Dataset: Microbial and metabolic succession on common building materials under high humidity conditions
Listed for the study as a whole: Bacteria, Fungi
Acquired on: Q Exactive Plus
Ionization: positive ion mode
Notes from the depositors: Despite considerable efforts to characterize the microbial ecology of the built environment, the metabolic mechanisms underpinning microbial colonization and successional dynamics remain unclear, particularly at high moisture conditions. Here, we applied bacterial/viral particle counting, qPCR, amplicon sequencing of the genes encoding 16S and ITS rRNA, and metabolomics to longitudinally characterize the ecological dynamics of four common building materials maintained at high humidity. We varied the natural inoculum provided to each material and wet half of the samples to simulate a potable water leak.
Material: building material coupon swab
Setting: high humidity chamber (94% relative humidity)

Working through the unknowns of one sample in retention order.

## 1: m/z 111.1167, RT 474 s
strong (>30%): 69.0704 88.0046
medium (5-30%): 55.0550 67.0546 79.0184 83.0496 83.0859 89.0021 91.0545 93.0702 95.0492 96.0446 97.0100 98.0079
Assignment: Ion formula C8H15+; adduct and structure open.

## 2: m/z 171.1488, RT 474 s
strong (>30%): 69.0704 [C5H9+ (loss of C4H10N2O)] 72.0449 [C3H6NO+ (loss of C6H13N)] 89.0712 [C3H9N2O+ (loss of C6H10)] 130.9661 171.1490 [C9H19N2O+ precursor]
medium (5-30%): 83.0859 [C6H11+ (loss of C3H8N2O)] 89.9400 93.0702 [C7H9+ (loss of C2H10N2O)] 107.0855 [C8H11+ (loss of CH8N2O)] 111.0804 [C7H11O+ (loss of C2H8N2)] 125.0958 [C8H13O+ (loss of CH6N2)] 135.1165 148.9768 153.0905
Assignment: Ion formula C9H19N2O+; adduct and structure open. Estimated probability 0.96.

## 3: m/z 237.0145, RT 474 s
strong (>30%): 111.0137 [C5H5NS+•] 144.0110 237.0143 [C10H9N2OS2+ precursor]
medium (5-30%): 96.0445 [C5H6NO+ (loss of C5H3NS2)] 98.0062 [C4H4NS+ (loss of C6H5NOS)] 126.0005 [C5H4NOS+ (loss of C5H5NS)] 127.0086 [C5H5NOS+•] 141.9775 [C5H4NS2+ (loss of C5H5NO)] 159.0647 189.0475 [C10H9N2S+ (loss of OS)]
weak (<5%): 57.0341 59.0497 219.1006
Assignment: Tentative composition C10H9N2OS2+. Likely class: Pyridines and derivatives. Estimated probability 0.64.
Candidates for C10H8N2OS2 [M+H]+, with the chance of each: 1-oxido-2-(pyridin-2-yldisulfanyl)pyridin-1-ium, [O-][n+]1ccccc1SSc1ccccn1, p=17%; 2-pyridin-2-ylsulfinylsulfanylpyridine, [O-][S+](Sc1ccccn1)c1ccccn1, p=7%; not listed, p=76%

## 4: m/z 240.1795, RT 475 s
strong (>30%): 59.0498 [C3H7O+ (loss of C7H19NO4)] 103.0755 [C5H11O2+ (loss of C5H15NO3)] 105.0335 163.0744
medium (5-30%): 81.0701 [C6H9+ (loss of C4H17NO5)] 89.0598 [C4H9O2+ (loss of C6H17NO3)] 95.0492 [C6H7O+ (loss of C4H19NO4)] 101.0594 [C5H9O2+ (loss of C5H17NO3)] 106.0370 107.0857 [C8H11+ (loss of C2H15NO5)] 149.0231 164.0786 195.1234 [C8H19O5+ (loss of C2H7N)] 198.9382
Assignment: Likely Tetraglyme, COCCOCCOCCOCCOC (C10H22O5, [M+NH4]+). Likely class: Organooxygen compounds. Estimated probability 0.76.
Candidates for C10H22O5 [M+NH4]+, with the chance of each: Tetraglyme, COCCOCCOCCOCCOC, p=76%; not listed, p=24%

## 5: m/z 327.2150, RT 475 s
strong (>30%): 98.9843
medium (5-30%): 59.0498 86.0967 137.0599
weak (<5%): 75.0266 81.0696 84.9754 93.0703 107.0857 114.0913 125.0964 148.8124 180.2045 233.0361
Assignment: Small ions: 86.0967 C5H12N+, 59.0498 C3H7O+.

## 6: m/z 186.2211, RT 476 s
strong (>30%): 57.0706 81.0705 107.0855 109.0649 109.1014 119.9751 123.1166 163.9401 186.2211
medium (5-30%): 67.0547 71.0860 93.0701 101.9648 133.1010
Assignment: Ion formula C12H28N+; adduct and structure open. Much of the strong signal is not assigned to this ion.

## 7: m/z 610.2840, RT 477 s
strong (>30%): 281.1528 [C19H21O2+]
medium (5-30%): 69.0340 [C4H5O+] 85.0288 [C4H5O2+] 87.0443 [C4H7O2+] 97.0286 [C5H5O2+] 115.0388 [C5H7O3+] 211.0748 [C14H11O2+] 225.0903 [C15H13O2+] 235.0748 [C16H11O2+] 282.1563 305.1525 [C21H21O2+] 319.1682 [C22H23O2+] 323.1625 [C21H23O3+] 347.1624
Assignment: [M+NH4]+ of C30H40O12; a weak lead is Aceroside III, OCC1(O)COC(OCC2OC(OC3CCCCc4ccc(O)c(c4)Oc4ccc(cc4)CC3)C(O)C(O)C2O)C1O or something close to it. Estimated probability 0.52.
Candidates for C30H40O12 [M+NH4]+, with the chance of each: Aceroside III, OCC1(O)COC(OCC2OC(OC3CCCCc4ccc(O)c(c4)Oc4ccc(cc4)CC3)C(O)C(O)C2O)C1O, p=34%; OCC1(O)COC(OCC2OC(OC3CCCCc4ccc(O)c(c4)Oc4cccc(c4)CC3)C(O)C(O)C2O)C1O, p=13%; not listed, p=53%

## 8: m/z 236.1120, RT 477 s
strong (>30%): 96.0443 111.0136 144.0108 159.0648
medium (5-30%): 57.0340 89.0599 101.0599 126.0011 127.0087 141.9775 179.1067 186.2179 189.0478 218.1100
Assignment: Ion formula C9H18NO6+; adduct and structure open. Much of the strong signal is not assigned to this ion.

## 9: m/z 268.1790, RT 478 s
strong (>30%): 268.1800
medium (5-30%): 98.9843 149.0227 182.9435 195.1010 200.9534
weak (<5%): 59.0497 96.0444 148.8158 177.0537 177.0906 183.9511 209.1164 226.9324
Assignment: Small ions: 59.0497 C3H7O+.

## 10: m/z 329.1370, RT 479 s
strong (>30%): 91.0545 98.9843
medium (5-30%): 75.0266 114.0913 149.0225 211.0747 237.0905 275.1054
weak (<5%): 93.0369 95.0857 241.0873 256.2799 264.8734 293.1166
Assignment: C19H21O5+; most likely C19H20O5 as [M+H]+. No structure assigned. Much of the strong signal is not assigned to this ion.

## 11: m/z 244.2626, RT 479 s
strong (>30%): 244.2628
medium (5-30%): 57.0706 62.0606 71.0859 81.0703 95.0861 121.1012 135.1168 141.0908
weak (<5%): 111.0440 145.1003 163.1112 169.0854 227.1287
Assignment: Ion formula C15H34NO+; adduct and structure open.

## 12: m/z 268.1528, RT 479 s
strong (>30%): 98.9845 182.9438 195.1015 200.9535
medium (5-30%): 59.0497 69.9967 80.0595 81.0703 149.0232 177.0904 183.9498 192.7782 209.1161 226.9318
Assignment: Losses from the precursor: C3H9NO2 to 177.0904. Small ions: 81.0703 C6H9+, 59.0497 C3H7O+.

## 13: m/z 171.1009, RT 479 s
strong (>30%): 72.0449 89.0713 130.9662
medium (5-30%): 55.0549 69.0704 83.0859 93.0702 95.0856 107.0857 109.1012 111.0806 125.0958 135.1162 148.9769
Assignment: Ion formula C9H15O3+; adduct and structure open. A better scan would help confirm this.

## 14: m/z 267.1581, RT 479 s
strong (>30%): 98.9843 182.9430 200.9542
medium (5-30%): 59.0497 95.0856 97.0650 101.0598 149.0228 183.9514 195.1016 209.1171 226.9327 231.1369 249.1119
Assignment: Tentative composition C15H23O4+. A better scan would help confirm this. Much of the strong signal is not assigned to this ion.

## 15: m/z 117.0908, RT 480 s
strong (>30%): 59.0498 [C3H7O+ (loss of C3H6O)] 72.0448 73.0653 [C4H9O+ (loss of C2H4O)] 75.0265 89.0599 [C4H9O2+ (loss of C2H4)] 89.0791 100.1124 117.0909 [C6H13O2+ precursor]
medium (5-30%): 58.0656 71.0497 [C4H7O+ (loss of C2H6O)] 72.0813 88.0759 93.0370 115.0543
Assignment: Tentative composition C6H13O2+. Possibly formed in the source. Estimated probability 0.76.

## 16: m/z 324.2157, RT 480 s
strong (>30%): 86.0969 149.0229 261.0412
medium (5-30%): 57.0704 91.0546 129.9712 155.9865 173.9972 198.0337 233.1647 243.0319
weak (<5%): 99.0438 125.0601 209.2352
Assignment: C18H30NO4+; most likely C18H29NO4 as [M+H]+. No structure assigned. Much of the strong signal is not assigned to this ion.

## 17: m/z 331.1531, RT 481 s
strong (>30%): 91.0545 [C7H7+] 98.9843 114.0910 149.0229 [C8H5O3+ (loss of C11H18O2)] 151.0748 [C9H11O2+ (loss of C10H12O3)]
medium (5-30%): 95.0857 [C7H11+] 107.0855 [C8H11+] 137.0595 [C8H9O2+ (loss of C11H14O3)] 149.0596 [C9H9O2+ (loss of C10H14O3)] 163.0752 [C10H11O2+ (loss of C9H12O3)] 189.0905 [C12H13O2+ (loss of C7H10O3)] 227.1057 [C15H15O2+ (loss of C4H8O3)] 255.1028 [C16H15O3+ (loss of C3H8O2)] 308.8989
Assignment: C19H23O5+; most likely C19H22O5 as [M+H]+. No structure assigned. Estimated probability 0.87.

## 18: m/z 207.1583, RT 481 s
strong (>30%): 73.0653 [C4H9O+ (loss of C6H14O3)]
medium (5-30%): 59.0498 [C3H7O+ (loss of C7H16O3)] 84.9601 97.1015 [C7H13+ (loss of C3H10O4)] 125.0959 [C8H13O+ (loss of C2H10O3)] 171.1012 189.1118
weak (<5%): 74.0686 172.1048 179.0707
Assignment: C10H23O4+; most likely C10H22O4 as [M+H]+. No structure assigned. Likely class: Organooxygen compounds. A better scan would help confirm this. Estimated probability 0.92.
Candidates for C10H22O4 [M+H]+, with the chance of each: COCC(C)OCC(C)OCC(C)O, p=39%; 2-[2-(2-methoxypropoxy)propoxy]propan-1-ol, COC(C)COC(C)COC(C)CO, p=4%; not listed, p=57%

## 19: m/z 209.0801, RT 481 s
strong (>30%): 55.0184 [C3H3O+ (loss of C8H10O3)] 59.0498 [C3H7O+ (loss of C8H6O3)] 73.0652 [C4H9O+ (loss of C7H4O3)] 121.0647 [C8H9O+ (loss of C3H4O3)] 149.0594 [C9H9O2+ (loss of C2H4O2)] 177.0544 [C10H9O3+ (loss of CH4O)] 191.0706 [C11H11O3+ (loss of H2O)] 209.0805 [C11H13O4+ precursor]
medium (5-30%): 89.0598 [C4H9O2+ (loss of C7H4O2)] 93.0702 [C7H9+ (loss of C4H4O4)] 101.0602 [C5H9O2+ (loss of C6H4O2)] 145.0279 [C9H5O2+ (loss of C2H8O2)] 153.0909 [C9H13O2+ (loss of C2O2)] 181.0858 [C10H13O3+ (loss of CO)]
Assignment: Ion formula C11H13O4+; adduct and structure open. A better scan would help confirm this. Estimated probability 0.98.

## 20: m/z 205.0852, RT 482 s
strong (>30%): 149.0230 [C8H5O3+ (loss of C4H8)]
medium (5-30%): 57.0706 [C4H9+ (loss of C8H4O3)] 87.0444 [C4H7O2+ (loss of C8H6O)] 97.1014 125.0960 145.0649 [C10H9O+ (loss of C2H4O2)] 150.0258 163.9401 171.1012 189.1121
weak (<5%): 96.9611 101.0597 128.9504 135.9450
Assignment: Tentative composition C12H13O3+. Estimated probability 0.88.
Candidates for C12H14O4 [M+H-H2O]+, with the chance of each: Monobutyl phthalate, CCCCOC(=O)c1ccccc1C(=O)O, p=14%; not listed, p=86%

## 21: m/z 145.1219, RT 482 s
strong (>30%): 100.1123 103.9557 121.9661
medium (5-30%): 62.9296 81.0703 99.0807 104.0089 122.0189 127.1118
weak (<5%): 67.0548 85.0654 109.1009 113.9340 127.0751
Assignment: C8H17O2+; most likely C8H16O2 as [M+H]+. No structure assigned. Much of the strong signal is not assigned to this ion.

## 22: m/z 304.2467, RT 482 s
strong (>30%): 69.0704 [C5H9+] 111.1168 [C8H15+ (loss of C8H19NO4)]
medium (5-30%): 112.1203 113.0599 [C6H9O2+ (loss of C10H25NO2)] 286.2197
weak (<5%): 137.0594 199.1692 208.8824 253.8802 259.0581
Assignment: Likely 2,2,4-Trimethyl-1,3-pentadienol diisobutyrate, CC(C)C(=O)OCC(C)(C)C(OC(=O)C(C)C)C(C)C (C16H30O4, [M+NH4]+). Likely class: Carboxylic acids and derivatives. Estimated probability 0.87.
Candidates for C16H30O4 [M+NH4]+, with the chance of each: 2,2,4-Trimethyl-1,3-pentadienol diisobutyrate, CC(C)C(=O)OCC(C)(C)C(OC(=O)C(C)C)C(C)C, p=87%; not listed, p=13%

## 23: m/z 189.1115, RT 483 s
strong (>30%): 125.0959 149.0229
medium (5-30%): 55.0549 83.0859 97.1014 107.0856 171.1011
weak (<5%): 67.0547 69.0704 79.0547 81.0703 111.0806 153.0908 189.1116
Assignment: Tentatively Azelaic acid, O=C(O)CCCCCCCC(=O)O (C9H16O4, [M+H]+). Much of the strong signal is not assigned to this ion.

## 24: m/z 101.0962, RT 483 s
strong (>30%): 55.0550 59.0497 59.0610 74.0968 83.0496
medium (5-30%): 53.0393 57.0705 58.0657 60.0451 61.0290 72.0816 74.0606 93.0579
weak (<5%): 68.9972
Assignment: C6H13O+; most likely C6H12O as [M+H]+. No structure assigned.

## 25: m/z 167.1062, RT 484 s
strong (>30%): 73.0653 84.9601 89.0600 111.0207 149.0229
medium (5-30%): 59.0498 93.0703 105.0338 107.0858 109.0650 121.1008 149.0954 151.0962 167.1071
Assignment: C10H15O2+; most likely C10H14O2 as [M+H]+. No structure assigned.

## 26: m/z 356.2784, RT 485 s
strong (>30%): 161.0957 [C11H13O+ (loss of C9H25NO3)] 177.0914 [C11H13O2+ (loss of C9H25NO2)] 249.1835
medium (5-30%): 93.0703 [C7H9+] 113.9357 117.0713 118.0778 [C9H10+•] 137.0595 [C8H9O2+] 162.0991 176.1192 [C12H16O+•] 250.0627 250.1872 288.8897
Assignment: Tentative composition C20H38NO4+. Estimated probability 0.78.

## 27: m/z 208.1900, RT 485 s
strong (>30%): 59.0498 [C3H7O+ (loss of C7H19NO2)] 73.0653 [C4H9O+ (loss of C6H17NO2)]
medium (5-30%): 74.0687 84.9601 101.0602 [C5H9O2+ (loss of C5H17NO)] 121.0647 149.0596 177.0547
weak (<5%): 55.0182 89.0601 [C4H9O2+ (loss of C6H17NO)] 105.0699 133.1011 149.1323 191.0710
Assignment: Tentative composition C10H26NO3+. Estimated probability 0.68.

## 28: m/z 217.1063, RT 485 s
strong (>30%): 69.0704 [C5H9+ (loss of C5H8O5)] 111.0442 [C6H7O2+ (loss of C4H10O3)] 111.1167 [C8H15+ (loss of C2H2O5)] 155.0698 [C8H11O3+ (loss of C2H6O2)] 173.0804 [C8H13O4+ (loss of C2H4O)] 217.1060 [C10H17O5+ precursor]
medium (5-30%): 73.0652 [C4H9O+ (loss of C6H8O4)] 83.0496 [C5H7O+ (loss of C5H10O4)] 89.0600 [C4H9O2+ (loss of C6H8O3)] 95.0858 [C7H11+ (loss of C3H6O5)] 101.0599 [C5H9O2+ (loss of C5H8O3)] 129.0546 [C6H9O3+ (loss of C4H8O2)] 199.0963 [C10H15O4+ (loss of H2O)]
weak (<5%): 55.0549 [C4H7+ (loss of C6H10O5)]
Assignment: C10H17O5+; most likely C10H16O5 as [M+H]+. No structure assigned. Estimated probability 0.86.
Candidates, with the chance of each: Lactone G (AA-DEG), O=C1CCCCC(=O)OCCOCCO1 as [M+H]+, p=30%; bis(2-hydroxyethyl) hexanedioate, O=C(CCCCC(=O)OCCO)OCCO as [M+H-H2O]+, p=10%; 6-[2-(2-hydroxyethoxy)ethoxy]-6-oxohexanoic acid, O=C(O)CCCCC(=O)OCCOCCO as [M+H-H2O]+, p=3%; not listed, p=57%

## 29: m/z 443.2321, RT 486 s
strong (>30%): 443.2327 [C28H31N2O3+ precursor]
medium (5-30%): 59.0496 [C3H7O+]
weak (<5%): 81.0703 [C6H9+] 90.0186 [C2H4NO3+] 95.0859 [C7H11+] 167.0709 [C9H11O3+] 201.1254 362.9694 402.9648 413.2027
Assignment: Tentative composition C28H31N2O3+. A better scan would help confirm this. Estimated probability 0.71.
